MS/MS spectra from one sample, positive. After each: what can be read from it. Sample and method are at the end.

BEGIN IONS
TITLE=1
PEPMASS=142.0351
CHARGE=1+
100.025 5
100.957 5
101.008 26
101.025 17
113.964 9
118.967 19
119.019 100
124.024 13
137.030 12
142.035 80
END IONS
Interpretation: Likely magnesium adduct ion: MgC4H8NO3+. A better scan would help confirm this. Retention 0.9 min.

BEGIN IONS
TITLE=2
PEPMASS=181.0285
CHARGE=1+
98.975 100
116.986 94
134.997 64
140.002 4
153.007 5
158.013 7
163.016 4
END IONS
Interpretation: Likely calcium adduct ion: CaC6H9N2O2+. Retention 0.9 min.

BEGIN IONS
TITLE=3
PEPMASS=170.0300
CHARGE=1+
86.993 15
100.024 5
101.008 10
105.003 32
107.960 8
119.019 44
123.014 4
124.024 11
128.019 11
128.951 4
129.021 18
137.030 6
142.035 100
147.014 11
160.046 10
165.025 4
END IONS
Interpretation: Mass differences fit CO to 142.035, C2H2O to 128.019, CH2O2 to 124.024. Formula: undetermined. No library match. Retention 0.9 min.

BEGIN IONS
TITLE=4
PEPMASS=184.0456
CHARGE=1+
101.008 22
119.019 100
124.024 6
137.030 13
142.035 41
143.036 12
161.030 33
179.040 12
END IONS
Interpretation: Likely magnesium adduct ion: MgC6H10NO4+. Retention 0.9 min.

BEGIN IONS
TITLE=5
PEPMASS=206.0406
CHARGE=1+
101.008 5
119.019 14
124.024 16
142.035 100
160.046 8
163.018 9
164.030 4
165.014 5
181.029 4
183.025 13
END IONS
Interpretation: Ranked ion formulas (unconfirmed): C5H8N3O6+ 0.09. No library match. Retention 0.9 min.

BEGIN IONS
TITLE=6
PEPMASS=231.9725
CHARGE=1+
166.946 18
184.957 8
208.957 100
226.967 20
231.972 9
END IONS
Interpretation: Reads as inorganic or metal-containing ion. Retention 1.5 min.

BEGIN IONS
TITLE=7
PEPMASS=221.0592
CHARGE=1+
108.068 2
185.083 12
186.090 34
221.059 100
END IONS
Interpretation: Likely formula C10H9ClN4 ([M+H]+, ion C10H10ClN4+). Retention 1.9 min.
Assigned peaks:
  221.059 C10H10ClN4+ (precursor)
  186.090 C10H10N4+•
  185.083 C10H9N4+
Ranked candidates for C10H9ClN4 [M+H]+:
  4-N-(6-chloropyridazin-3-yl)benzene-1,4-diamine, Nc1ccc(Nc2ccc(Cl)nn2)cc1 (0.22)
  Nc1ccc(Nc2nccc(Cl)n2)cc1 (in silico) (0.03)
  not listed (0.75)

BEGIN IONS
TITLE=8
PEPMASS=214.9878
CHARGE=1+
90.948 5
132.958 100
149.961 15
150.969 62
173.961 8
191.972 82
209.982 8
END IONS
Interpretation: Reads as inorganic or metal-containing ion. Retention 3.8 min.

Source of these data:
MS platform: Q Exactive
This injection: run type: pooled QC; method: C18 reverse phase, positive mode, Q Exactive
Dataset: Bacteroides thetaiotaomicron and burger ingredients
